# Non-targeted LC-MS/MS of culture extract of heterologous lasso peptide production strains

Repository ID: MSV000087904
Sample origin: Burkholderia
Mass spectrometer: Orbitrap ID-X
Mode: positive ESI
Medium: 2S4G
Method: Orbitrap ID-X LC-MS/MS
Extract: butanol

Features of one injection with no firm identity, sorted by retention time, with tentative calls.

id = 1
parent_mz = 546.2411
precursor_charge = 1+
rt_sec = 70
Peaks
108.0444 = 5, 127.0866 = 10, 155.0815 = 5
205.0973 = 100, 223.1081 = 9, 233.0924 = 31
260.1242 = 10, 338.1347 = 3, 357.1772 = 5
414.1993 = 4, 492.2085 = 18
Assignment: Candidate ion formulas, none certain: C22H36N5O11+ (100% of fragment height). Neutral losses: 3 H2O to 492.2085. Small ions: 127.0866 C6H11N2O+, 108.0444 C6H6NO+.

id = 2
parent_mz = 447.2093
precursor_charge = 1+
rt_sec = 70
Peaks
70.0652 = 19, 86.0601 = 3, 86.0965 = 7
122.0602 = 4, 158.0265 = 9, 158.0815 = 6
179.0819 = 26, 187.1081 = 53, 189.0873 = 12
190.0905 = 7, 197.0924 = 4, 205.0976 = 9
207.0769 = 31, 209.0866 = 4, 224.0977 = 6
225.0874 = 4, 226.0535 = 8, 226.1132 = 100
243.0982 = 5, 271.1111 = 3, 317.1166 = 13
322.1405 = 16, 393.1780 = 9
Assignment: Small ions: 158.0815 C7H12NO3+, 86.0965 C5H12N+, 70.0652 C4H8N+. Commonly read as 70.0652 (proline immonium), though other structures fit.

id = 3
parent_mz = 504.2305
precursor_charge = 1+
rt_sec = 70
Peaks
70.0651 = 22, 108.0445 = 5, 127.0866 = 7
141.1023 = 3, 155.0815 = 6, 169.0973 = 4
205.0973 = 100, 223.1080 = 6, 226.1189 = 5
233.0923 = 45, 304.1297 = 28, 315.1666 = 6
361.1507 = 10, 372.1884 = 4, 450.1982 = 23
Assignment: Neutral losses: 3 H2O to 450.1982. Small ions: 155.0815 C7H11N2O2+, 127.0866 C6H11N2O+, 70.0651 C4H8N+. Commonly read as 70.0651 (proline immonium), though other structures fit.
